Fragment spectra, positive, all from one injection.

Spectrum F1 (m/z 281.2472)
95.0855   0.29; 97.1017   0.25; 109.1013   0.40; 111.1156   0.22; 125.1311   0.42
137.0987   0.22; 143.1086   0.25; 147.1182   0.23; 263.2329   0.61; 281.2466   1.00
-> Fragment formulas: 109.1013 C8H13+, 97.1017 C7H13+, 95.0855 C7H11+. Ion formula C18H33O2+; adduct and structure open. Eluted at 463 s.

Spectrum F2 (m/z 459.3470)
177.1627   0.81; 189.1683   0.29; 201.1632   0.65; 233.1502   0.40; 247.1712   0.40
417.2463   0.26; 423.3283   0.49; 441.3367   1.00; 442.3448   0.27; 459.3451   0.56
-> Losses from the precursor: H2O to 441.3367. Ion formula C29H47O4+; adduct and structure open. This scan alone may not settle the call. Eluted at 463 s.

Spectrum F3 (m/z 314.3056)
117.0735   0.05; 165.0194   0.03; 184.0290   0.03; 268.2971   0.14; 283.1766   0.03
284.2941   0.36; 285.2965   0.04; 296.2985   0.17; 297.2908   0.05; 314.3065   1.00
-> Losses from the precursor: CH2O to 284.2941. Ion formula C19H40NO2+; adduct and structure open. Eluted at 463 s.

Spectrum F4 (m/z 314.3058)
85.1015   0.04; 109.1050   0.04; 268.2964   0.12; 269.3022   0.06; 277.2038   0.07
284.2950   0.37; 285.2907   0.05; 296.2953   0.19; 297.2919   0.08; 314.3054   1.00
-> Losses from the precursor: H2O to 296.2953, CH2O to 284.2950. Fragments: 296.2953 C19H38NO+, 284.2950 C18H38NO+, 85.1015 C6H13+. Ion C19H40NO2+, likely [M+H]+ of C19H39NO2; structure open. Confidence 0.81. Eluted at 464 s.

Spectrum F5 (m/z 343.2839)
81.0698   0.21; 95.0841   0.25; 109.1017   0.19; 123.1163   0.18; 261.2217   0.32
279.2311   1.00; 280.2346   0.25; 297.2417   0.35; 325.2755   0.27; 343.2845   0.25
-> Losses from the precursor: C2H6O to 297.2417. Fragment formulas: 297.2417 C18H33O3+, 279.2311 C18H31O2+, 261.2217 C18H29O+, 81.0698 C6H9+. Ion C20H39O4+, likely [M+H]+ of C20H38O4; structure open. Class: Fatty Acyls. Confidence 0.82. Eluted at 472 s.

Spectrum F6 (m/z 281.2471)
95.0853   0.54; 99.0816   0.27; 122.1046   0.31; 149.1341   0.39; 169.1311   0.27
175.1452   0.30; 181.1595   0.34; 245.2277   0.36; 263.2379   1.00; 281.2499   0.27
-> Ion formula C18H33O2+; adduct and structure open. Eluted at 472 s.

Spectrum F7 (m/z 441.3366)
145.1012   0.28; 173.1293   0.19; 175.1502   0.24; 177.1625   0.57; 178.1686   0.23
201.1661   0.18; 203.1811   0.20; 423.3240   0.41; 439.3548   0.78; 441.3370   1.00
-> Fragments: 423.3240 C29H43O2+, 145.1012 C11H13+. Tentative composition C29H45O3+. Eluted at 475 s.

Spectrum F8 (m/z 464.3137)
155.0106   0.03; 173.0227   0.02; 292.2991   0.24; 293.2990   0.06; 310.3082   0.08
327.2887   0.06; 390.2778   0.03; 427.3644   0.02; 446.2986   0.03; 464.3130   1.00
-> Assigned ions: 390.2778 C20H41NO4P+, 327.2887 C20H39O3+, 292.2991 C20H38N+, 155.0106 C3H8O5P+. Ion C23H47NO6P+, likely [M+H]+ of C23H46NO6P; structure open. Confidence 0.94. Eluted at 475 s.

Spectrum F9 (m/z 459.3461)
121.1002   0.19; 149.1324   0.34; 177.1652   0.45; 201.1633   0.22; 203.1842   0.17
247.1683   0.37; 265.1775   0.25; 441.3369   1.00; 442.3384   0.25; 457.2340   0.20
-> Ion formula C29H47O4+; adduct and structure open. This scan alone may not settle the call. Confidence 0.97. Eluted at 475 s.
Structure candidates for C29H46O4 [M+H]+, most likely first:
  Platanic acid, CC(=O)C1CCC2(C(=O)O)CCC3(C)C(CCC4C5(C)CCC(O)C(C)(C)C5CCC43C)C12 0.17
  CC1(C(=O)O)CC(O)C2CCC3(C)C(=CCC4C5(C)CCC(O)C(C)(C)C5CCC43C)C2C1 0.03
  none of these 0.80

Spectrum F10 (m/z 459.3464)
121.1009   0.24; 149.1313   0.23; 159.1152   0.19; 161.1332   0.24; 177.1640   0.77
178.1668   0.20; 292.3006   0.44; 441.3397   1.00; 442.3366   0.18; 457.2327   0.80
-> Fragments: 177.1640 C13H21+, 161.1332 C12H17+, 121.1009 C9H13+. Ion formula C29H47O4+; adduct and structure open. Eluted at 477 s.

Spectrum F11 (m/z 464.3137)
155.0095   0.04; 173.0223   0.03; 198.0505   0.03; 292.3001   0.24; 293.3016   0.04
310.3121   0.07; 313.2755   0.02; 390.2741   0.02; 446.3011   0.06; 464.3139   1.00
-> Tentatively the lipid LPE O-18:2 (C23H46NO6P, [M+H]+). This scan alone may not settle the call. Confidence 0.54. Eluted at 477 s.

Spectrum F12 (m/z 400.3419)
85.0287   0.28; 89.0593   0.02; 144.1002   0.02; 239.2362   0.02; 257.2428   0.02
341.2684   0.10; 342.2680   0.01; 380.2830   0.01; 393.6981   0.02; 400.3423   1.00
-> Losses from the precursor: C3H9N to 341.2684. Ion formula C23H46NO4+; adduct and structure open. This scan alone may not settle the call. Confidence 0.97. Eluted at 477 s.

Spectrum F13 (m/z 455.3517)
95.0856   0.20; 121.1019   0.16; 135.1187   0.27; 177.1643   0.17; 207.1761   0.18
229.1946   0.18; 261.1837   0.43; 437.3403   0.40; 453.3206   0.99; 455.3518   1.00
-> Losses from the precursor: H2O to 437.3403. Ion formula C30H47O3+; adduct and structure open. This scan alone may not settle the call. Eluted at 478 s.

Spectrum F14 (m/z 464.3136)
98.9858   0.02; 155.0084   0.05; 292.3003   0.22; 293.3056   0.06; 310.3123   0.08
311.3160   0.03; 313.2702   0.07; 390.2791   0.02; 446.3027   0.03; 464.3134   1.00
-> Losses from the precursor: H2O to 446.3027. Main product ions: 446.3027 C23H45NO5P+, 292.3003 C20H38N+. Tentatively the lipid LPE O-18:2 (C23H46NO6P, [M+H]+). Eluted at 478 s.

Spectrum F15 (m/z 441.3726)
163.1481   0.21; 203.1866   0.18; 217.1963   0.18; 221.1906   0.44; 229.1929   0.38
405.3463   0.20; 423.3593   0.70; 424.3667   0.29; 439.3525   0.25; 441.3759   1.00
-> The ion at 221.1906 would be the monomer if this is a proton-bound dimer. Small ions: 163.1481 C12H19+. No formula scored well. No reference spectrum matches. Eluted at 479 s.

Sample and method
Sample origin: Mus musculus
Instrument: Bruker impact HD (Q-TOF)
Preparation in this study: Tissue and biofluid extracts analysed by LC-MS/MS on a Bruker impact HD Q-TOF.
Time: embryonic day 17.5
Title: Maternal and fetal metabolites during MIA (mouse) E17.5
